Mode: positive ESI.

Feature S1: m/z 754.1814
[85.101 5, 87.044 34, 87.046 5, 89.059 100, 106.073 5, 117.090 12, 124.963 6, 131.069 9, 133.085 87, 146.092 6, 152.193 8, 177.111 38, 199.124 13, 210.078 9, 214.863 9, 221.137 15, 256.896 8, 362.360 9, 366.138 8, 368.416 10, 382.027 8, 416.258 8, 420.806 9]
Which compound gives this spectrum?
Unknown. The spectrum may be mixed. Observed at 2.5 min. Collision energy 35.

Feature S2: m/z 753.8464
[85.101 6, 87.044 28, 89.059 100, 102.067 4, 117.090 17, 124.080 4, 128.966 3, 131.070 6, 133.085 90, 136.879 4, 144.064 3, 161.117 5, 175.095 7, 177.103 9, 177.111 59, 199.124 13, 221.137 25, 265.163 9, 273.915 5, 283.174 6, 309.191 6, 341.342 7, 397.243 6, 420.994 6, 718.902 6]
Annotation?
No annotation. The spectrum may be mixed. Observed at 2.5 min. Collision energy 35.

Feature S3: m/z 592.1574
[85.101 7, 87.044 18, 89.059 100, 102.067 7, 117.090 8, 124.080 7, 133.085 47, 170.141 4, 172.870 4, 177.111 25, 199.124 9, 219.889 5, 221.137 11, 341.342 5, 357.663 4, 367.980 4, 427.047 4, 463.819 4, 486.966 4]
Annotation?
Unassigned. The spectrum may be mixed. Observed at 2.5 min. Collision energy 35.

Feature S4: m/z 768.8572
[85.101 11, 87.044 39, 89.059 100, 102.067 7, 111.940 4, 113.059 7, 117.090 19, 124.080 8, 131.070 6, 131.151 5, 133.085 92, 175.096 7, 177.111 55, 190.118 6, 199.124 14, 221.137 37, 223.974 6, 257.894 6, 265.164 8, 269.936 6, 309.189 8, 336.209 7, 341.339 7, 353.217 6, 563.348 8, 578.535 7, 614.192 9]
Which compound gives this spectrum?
No confident match or formula. The spectrum may be mixed. Observed at 2.5 min. Collision energy 35.

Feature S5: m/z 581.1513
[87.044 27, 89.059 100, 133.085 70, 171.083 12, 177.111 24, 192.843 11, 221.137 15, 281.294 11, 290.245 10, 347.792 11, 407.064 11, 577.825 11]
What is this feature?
No confident match or formula. The spectrum may be mixed. Observed at 2.5 min. Collision energy 35.

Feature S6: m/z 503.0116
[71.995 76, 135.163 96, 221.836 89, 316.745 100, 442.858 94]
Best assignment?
Reads as inorganic or metal-containing ion. Estimated probability 0.65. Observed at 2.4 min. Collision energy 35.

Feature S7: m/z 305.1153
[58.065 13 (C3H8N+), 84.080 15 (C5H10N+), 91.054 29 (C7H7+), 92.057 12, 128.070 100 (C6H10NO2+), 130.159 17, 219.075 24 (C11H11N2O3+), 235.888 11, 240.250 13, 259.109 13 (C11H19N2O3S+), 298.674 11]
Identity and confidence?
Ion formula probably C12H21N2O5S+. Likely class: Carboxylic acids and derivatives. Estimated probability 0.58. The spectrum may be mixed. Observed at 2.6 min. Collision energy 35.

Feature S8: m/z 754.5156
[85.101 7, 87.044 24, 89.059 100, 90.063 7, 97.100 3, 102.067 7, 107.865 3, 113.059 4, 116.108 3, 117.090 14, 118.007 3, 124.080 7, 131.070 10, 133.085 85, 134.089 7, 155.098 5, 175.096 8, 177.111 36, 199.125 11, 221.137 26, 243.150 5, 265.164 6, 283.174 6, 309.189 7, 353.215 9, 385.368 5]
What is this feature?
No confident match or formula. The spectrum may be mixed. Observed at 2.5 min. Collision energy 35.

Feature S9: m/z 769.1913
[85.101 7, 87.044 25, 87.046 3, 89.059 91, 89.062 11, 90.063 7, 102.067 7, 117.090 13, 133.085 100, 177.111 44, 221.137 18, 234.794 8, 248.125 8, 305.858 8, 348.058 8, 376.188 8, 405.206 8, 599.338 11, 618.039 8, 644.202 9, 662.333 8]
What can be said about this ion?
Not annotated. The spectrum may be mixed. Observed at 2.5 min. Collision energy 35.

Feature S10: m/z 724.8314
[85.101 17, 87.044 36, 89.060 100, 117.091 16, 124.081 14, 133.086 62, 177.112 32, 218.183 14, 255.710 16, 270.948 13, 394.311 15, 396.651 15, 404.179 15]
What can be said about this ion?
Not annotated. Observed at 2.5 min. Collision energy 35.

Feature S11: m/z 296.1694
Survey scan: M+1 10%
[59.049 10 (C3H7O+), 70.065 5, 74.956 3, 87.044 50 (C4H7O2+), 88.056 4, 89.059 50 (C4H9O2+), 103.038 100 (C4H7O3+), 103.075 7 (C5H11O2+), 122.052 3, 131.070 27 (C6H11O3+), 133.085 19 (C6H13O3+), 133.993 3, 139.086 9, 147.065 8 (C6H11O4+), 163.096 4, 165.112 3, 168.888 3, 175.096 13 (C8H15O4+), 177.111 9 (C8H17O4+), 191.090 6 (C8H15O5+), 196.106 3, 209.006 3, 228.892 3, 246.120 3, 251.148 12 (C11H23O6+), 279.143 22 (C12H23O7+)]
What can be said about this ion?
[M+NH4]+ of C12H22O7; best candidate, uncertain: 1,4,7,10,13,16-hexaoxacyclooctadecan-2-one, O=C1COCCOCCOCCOCCOCCO1. Estimated probability 0.64. Observed at 2.5 min. Collision energy 35.
Chance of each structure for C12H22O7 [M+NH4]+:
- 1,4,7,10,13,16-hexaoxacyclooctadecan-2-one, O=C1COCCOCCOCCOCCOCCO1: 64%
- other: 36%

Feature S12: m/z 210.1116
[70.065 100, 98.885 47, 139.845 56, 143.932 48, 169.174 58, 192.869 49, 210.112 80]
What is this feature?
Ion formula probably C11H16NO3+. Some main peaks are unassigned, so the spectrum may be mixed. Observed at 2.4 min. Collision energy 35.

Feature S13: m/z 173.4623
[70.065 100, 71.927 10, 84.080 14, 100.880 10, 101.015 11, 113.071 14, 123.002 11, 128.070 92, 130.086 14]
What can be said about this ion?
Not annotated. Observed at 2.4 min. Collision energy 35.

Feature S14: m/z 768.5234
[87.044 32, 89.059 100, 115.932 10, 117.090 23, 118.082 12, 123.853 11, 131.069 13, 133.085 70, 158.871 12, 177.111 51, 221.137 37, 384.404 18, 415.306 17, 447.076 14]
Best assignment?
Not annotated. The spectrum may be mixed. Observed at 2.5 min. Collision energy 35.

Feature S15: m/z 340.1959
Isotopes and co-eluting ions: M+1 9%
[70.938 14, 74.083 15, 87.044 57 (C4H7O2+), 89.059 52 (C4H9O2+), 103.038 100 (C4H7O3+), 105.053 13, 114.859 13, 129.101 20, 131.070 17 (C6H11O3+), 133.085 40 (C6H13O3+), 147.065 20 (C6H11O4+), 147.123 15, 163.189 14, 177.111 16 (C8H17O4+), 235.886 13, 323.167 15, 328.199 14, 340.195 32 (C14H30NO8+ precursor)]
What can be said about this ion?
[M+NH4]+ of C14H26O8; best candidate, uncertain: 1,4,7,10,13,16,19-heptaoxacyclohenicosan-2-one, O=C1COCCOCCOCCOCCOCCOCCO1. Estimated probability 0.59. Observed at 2.5 min. Collision energy 35.
Chance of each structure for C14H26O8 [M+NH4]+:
- 1,4,7,10,13,16,19-heptaoxacyclohenicosan-2-one, O=C1COCCOCCOCCOCCOCCOCCO1: 59%
- other: 41%

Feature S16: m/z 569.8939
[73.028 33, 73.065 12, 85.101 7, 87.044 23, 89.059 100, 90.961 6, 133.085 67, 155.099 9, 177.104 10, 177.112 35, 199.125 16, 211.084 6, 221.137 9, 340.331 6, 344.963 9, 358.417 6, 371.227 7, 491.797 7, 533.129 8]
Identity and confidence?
Unknown. The spectrum may be mixed. Observed at 2.5 min. Collision energy 35.

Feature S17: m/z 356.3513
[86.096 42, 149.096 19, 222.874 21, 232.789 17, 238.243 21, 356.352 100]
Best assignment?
Composition C22H46NO2+; not identified further. Observed at 2.5 min. Collision energy 35.

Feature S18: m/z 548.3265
[73.028 33 (C3H5O2+), 73.064 7 (C4H9O+), 87.044 20 (C4H7O2+), 89.059 100 (C4H9O2+), 90.962 6, 103.038 41 (C4H7O3+), 103.075 27 (C5H11O2+), 117.090 9 (C6H13O2+), 133.085 41 (C6H13O3+), 147.101 14 (C7H15O3+), 148.885 6, 177.111 36 (C8H17O4+), 199.124 10, 221.137 13 (C10H21O5+), 262.034 6, 322.979 5, 392.834 6, 531.297 6 (C23H47O13+), 548.325 9 (C23H50NO13+ precursor)]
Best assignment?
Likely formula C23H46O13 ([M+NH4]+, ion C23H50NO13+). Estimated probability 0.80. The spectrum may be mixed. Observed at 2.6 min. Collision energy 35.
Chance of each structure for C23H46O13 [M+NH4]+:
- O=C(O)CCOCCOCCOCCOCCOCCOCCOCCOCCOCCOCCO: 24%
- COC(=O)COCCOCCOCCOCCOCCOCCOCCOCCOCCOCCO: 19%
- other: 57%

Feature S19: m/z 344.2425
[76.039 21 (C2H6NO2+), 81.069 10 (C6H9+), 89.059 100, 95.085 12 (C7H11+), 132.882 7, 133.085 63, 177.111 14, 186.112 9 (C9H16NO3+), 197.127 9, 251.199 15 (C16H27O2+), 327.201 26]
Best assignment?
Likely formula C18H33NO5 ([M+H]+, ion C18H34NO5+). This scan alone may not settle the call. Estimated probability 0.81. The spectrum may be mixed. Observed at 2.4 min. Collision energy 35.
Chance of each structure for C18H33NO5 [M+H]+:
- O=C(O)CNC(=O)CCCCCCCCC(=O)CCCCCCO (in silico): 15%
- other: 85%

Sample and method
Sample origin: Homo sapiens
Mass spectrometer: Obitrap ID-X Tribrid
Sample metadata: method: HILIC, positive ESI, metabolomics; time: 2-10 days (fresh, pre-placement); decomposition stage: Fresh; clinical group: deceased body donor; material: tibial bone
Dataset: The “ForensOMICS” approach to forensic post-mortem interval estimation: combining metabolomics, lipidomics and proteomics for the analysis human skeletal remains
